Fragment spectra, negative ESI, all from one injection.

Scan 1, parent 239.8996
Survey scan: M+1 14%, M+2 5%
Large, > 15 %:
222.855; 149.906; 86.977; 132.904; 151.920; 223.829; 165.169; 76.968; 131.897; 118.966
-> Reads as inorganic or metal-containing ion. A better scan would help confirm this. Confidence 0.78. It comes off at 14.7 min. Collision energy 15.

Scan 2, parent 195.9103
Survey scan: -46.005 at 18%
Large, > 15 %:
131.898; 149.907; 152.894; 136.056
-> Reads as inorganic or metal-containing ion. Confidence 0.80. It comes off at 14.3 min. Collision energy 15.

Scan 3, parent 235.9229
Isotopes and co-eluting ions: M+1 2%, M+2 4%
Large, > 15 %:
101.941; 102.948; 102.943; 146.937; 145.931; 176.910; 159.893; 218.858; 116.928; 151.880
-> Reads as inorganic or metal-containing ion. A better scan would help confirm this. Confidence 0.78. It comes off at 14.4 min. Collision energy 15.

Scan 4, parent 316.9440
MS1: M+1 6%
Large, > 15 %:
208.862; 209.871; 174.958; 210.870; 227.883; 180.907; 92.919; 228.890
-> Reads as inorganic or metal-containing ion. A better scan would help confirm this. Confidence 0.77. It comes off at 14.8 min. Collision energy 15.

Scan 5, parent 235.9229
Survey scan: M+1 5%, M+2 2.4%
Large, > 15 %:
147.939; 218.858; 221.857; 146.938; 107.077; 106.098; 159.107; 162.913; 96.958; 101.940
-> Reads as inorganic or metal-containing ion. A better scan would help confirm this. Confidence 0.78. It comes off at 14.5 min. Collision energy 15.

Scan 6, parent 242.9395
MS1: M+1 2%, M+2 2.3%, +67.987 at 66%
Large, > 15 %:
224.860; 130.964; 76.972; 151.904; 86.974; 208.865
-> Reads as inorganic or metal-containing ion. A better scan would help confirm this. Confidence 0.77. It comes off at 14.9 min. Collision energy 15.

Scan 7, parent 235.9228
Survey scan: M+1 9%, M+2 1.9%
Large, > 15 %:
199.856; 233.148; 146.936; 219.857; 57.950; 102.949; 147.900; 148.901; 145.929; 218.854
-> Reads as inorganic or metal-containing ion. A better scan would help confirm this. Confidence 0.78. It comes off at 14.9 min. Collision energy 15.

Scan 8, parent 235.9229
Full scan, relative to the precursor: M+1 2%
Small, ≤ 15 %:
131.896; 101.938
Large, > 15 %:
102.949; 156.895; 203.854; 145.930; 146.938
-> Reads as inorganic or metal-containing ion. A better scan would help confirm this. Confidence 0.78. It comes off at 14.6 min. Collision energy 15.

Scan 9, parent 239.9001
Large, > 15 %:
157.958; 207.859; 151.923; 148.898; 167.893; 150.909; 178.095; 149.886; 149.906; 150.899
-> Reads as inorganic or metal-containing ion. A better scan would help confirm this. Confidence 0.78. It comes off at 14.6 min. Collision energy 15.

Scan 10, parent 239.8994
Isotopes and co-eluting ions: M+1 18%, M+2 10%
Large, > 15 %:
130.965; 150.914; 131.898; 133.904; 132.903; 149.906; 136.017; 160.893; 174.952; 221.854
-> Reads as inorganic or metal-containing ion. A better scan would help confirm this. Confidence 0.78. It comes off at 15.0 min. Collision energy 15.

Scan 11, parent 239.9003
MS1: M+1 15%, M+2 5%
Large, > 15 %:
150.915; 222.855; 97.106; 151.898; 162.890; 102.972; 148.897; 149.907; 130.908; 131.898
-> Reads as inorganic or metal-containing ion. A better scan would help confirm this. Confidence 0.78. It comes off at 14.9 min. Collision energy 15.

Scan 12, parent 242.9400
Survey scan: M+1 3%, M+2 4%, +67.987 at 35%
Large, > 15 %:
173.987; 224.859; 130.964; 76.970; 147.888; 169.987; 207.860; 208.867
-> Reads as inorganic or metal-containing ion. A better scan would help confirm this. Confidence 0.78. It comes off at 15.0 min. Collision energy 15.

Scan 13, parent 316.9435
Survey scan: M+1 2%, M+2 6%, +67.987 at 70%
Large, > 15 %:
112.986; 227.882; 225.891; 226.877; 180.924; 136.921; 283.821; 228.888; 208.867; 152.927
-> Reads as inorganic or metal-containing ion. A better scan would help confirm this. Confidence 0.76. It comes off at 14.7 min. Collision energy 15.

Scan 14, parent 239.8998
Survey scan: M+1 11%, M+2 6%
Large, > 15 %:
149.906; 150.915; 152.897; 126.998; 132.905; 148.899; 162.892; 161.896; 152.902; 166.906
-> Reads as inorganic or metal-containing ion. A better scan would help confirm this. Confidence 0.78. It comes off at 14.3 min. Collision energy 15.

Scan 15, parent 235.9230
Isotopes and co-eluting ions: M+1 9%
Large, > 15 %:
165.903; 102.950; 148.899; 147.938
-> Reads as inorganic or metal-containing ion. A better scan would help confirm this. Confidence 0.78. It comes off at 14.8 min. Collision energy 15.

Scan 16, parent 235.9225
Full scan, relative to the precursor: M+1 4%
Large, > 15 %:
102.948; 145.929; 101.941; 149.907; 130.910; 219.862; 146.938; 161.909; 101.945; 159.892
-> Reads as inorganic or metal-containing ion. Confidence 0.80. It comes off at 14.2 min. Collision energy 15.

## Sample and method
Instrument: Waters SYNAPT G2-S
